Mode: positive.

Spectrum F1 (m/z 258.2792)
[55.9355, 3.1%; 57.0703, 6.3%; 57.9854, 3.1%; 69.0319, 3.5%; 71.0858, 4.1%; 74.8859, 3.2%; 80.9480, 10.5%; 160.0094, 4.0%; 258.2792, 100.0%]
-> Best ion formula, uncertain: C16H36NO+. Retention 281 s.

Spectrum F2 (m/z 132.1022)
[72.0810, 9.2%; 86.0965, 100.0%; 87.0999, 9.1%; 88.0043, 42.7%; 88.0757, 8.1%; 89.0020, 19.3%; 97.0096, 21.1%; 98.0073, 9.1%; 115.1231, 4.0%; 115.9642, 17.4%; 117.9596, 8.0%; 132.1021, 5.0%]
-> Ion C6H14NO2+, likely [M+H]+ of C6H13NO2; structure open. Some main peaks are unassigned, so the spectrum may be mixed. Retention 303 s.

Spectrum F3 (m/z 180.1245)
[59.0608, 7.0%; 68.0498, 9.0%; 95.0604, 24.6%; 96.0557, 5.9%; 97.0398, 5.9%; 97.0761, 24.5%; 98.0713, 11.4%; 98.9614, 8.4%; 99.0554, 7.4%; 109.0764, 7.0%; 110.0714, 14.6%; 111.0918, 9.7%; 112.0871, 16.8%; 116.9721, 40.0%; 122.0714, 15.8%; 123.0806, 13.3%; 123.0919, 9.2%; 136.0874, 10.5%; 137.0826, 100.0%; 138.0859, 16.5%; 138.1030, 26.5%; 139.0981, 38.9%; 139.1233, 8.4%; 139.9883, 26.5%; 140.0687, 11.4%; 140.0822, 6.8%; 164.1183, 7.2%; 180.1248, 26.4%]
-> Best ion formula, uncertain: C8H14N5+. Retention 434 s.
Fragment ions: 180.1248 precursor; 139.0981 C6H11N4+ (C2H3N lost); 138.1030 C7H12N3+ (CH2N2 lost); 137.0826 C6H9N4+ (C2H5N lost); 136.0874 C7H10N3+ (CH4N2 lost); 123.0919 C7H11N2+ (CH3N3 lost); 122.0714 C6H8N3+ (C2H6N2 lost); 112.0871 C5H10N3+ (C3H4N2 lost); 111.0918 C6H11N2+ (C2H3N3 lost); 110.0714 C5H8N3+ (C3H6N2 lost); 109.0764 C6H9N2+ (C2H5N3 lost); 98.0713 C4H8N3+ (C4H6N2 lost); 97.0761 C5H9N2+ (C3H5N3 lost); 96.0557 C4H6N3+ (C4H8N2 lost); 95.0604 C5H7N2+ (C3H7N3 lost); 68.0498 C4H6N+ (C4H8N4 lost); 59.0608 C2H7N2+ (C6H7N3 lost)

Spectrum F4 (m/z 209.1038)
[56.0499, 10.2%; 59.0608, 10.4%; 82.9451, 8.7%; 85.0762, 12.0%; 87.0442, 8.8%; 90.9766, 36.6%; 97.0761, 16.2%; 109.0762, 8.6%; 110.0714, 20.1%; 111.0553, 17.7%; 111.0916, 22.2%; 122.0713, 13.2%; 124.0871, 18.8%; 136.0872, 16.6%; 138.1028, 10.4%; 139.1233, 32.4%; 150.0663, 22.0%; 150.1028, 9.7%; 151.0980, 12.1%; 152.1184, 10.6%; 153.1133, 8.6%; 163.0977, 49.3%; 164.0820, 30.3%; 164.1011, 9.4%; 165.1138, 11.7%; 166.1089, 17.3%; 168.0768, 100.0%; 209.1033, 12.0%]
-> Best ion formula, uncertain: C9H13N4O2+. Retention 445 s.
Fragment ions: 209.1033 precursor; 168.0768 C7H10N3O2+ (C2H3N lost); 165.1138 C8H13N4+ (CO2 lost); 164.0820 C8H10N3O+ (CH3NO lost); 163.0977 C8H11N4+ (CH2O2 lost); 153.1133 C7H13N4+ (C2O2 lost); 151.0980 C7H11N4+ (C2H2O2 lost); 150.1028 C8H12N3+ (CHNO2 lost); 150.0663 C7H8N3O+ (C2H5NO lost); 138.1028 C7H12N3+ (C2HNO2 lost); 136.0872 C7H10N3+ (C2H3NO2 lost); 124.0871 C6H10N3+ (C3H3NO2 lost); 122.0713 C6H8N3+ (C3H5NO2 lost); 111.0916 C6H11N2+ (C3H2N2O2 lost); 111.0553 C5H7N2O+ (C4H6N2O lost); 110.0714 C5H8N3+ (C4H5NO2 lost); 109.0762 C6H9N2+ (C3H4N2O2 lost); 97.0761 C5H9N2+ (C4H4N2O2 lost); 87.0442 C4H7O2+ (C5H6N4 lost); 85.0762 C4H9N2+ (C5H4N2O2 lost); 59.0608 C2H7N2+ (C7H6N2O2 lost); 56.0499 C3H6N+ (C6H7N3O2 lost)

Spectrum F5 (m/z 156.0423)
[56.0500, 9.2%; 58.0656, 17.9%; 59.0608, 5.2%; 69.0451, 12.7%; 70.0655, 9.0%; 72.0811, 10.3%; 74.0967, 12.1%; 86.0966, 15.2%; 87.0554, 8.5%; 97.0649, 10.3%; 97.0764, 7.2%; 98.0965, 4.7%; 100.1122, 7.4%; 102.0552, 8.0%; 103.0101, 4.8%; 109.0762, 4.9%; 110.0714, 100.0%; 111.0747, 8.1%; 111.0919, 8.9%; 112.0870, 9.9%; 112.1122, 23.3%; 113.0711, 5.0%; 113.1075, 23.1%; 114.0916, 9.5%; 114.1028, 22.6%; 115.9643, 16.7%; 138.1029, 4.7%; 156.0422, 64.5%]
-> Best ion formula, uncertain: C3H11NO4P+. The call may need more than this one scan. Some main peaks are unassigned, so the spectrum may be mixed. Retention 496 s.

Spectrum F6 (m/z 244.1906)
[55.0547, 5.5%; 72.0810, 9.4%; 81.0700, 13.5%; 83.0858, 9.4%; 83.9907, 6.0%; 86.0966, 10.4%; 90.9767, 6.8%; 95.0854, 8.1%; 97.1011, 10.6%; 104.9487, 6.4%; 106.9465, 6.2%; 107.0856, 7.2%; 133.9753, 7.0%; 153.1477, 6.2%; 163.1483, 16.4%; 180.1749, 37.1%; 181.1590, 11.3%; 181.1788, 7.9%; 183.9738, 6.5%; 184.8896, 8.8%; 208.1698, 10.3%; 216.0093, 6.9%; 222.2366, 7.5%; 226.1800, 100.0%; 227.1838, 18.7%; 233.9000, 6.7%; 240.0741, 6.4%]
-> Likely N-Undecanoylglycine, CCCCCCCCCCC(=O)NCC(=O)O or a close isomer (C13H25NO3, [M+H]+). Retention 500 s.
Fragment ions: 226.1800 C13H24NO2+ (H2O lost); 208.1698 C13H22NO+ (2 H2O lost); 181.1590 C12H21O+ (CH5NO2 lost); 180.1749 C12H22N+ (CH2O2 + H2O lost); 163.1483 C12H19+ (CH7NO3 lost); 107.0856 C8H11+ (C5H15NO3 lost); 97.1011 C7H13+ (C6H13NO3 lost); 95.0854 C7H11+ (C6H15NO3 lost); 86.0966 C5H12N+ (C8H14O3 lost); 83.0858 C6H11+ (C7H15NO3 lost); 81.0700 C6H9+ (C7H17NO3 lost); 72.0810 C4H10N+ (C9H16O3 lost); 55.0547 C4H7+ (C9H19NO3 lost)
Candidates for C13H25NO3 [M+H]+, with the chance of each: N-Undecanoylglycine, CCCCCCCCCCC(=O)NCC(=O)O 0.79; other 0.21

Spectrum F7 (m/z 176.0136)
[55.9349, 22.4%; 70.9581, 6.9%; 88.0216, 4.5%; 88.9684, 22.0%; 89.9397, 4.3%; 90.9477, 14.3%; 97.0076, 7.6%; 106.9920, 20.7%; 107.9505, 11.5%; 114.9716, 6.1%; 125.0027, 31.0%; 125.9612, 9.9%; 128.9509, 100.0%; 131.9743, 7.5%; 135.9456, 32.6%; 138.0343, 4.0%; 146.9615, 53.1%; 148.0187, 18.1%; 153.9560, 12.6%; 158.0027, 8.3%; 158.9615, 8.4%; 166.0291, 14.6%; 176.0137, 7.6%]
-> Reads as inorganic or metal-containing ion. Retention 516 s.

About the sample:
Mass spectrometer: Q Exactive
Study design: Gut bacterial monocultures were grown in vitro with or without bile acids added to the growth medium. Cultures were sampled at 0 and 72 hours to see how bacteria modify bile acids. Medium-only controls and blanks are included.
Run type: blank
Dataset: In vitro cultured bacteria with or with bile salts
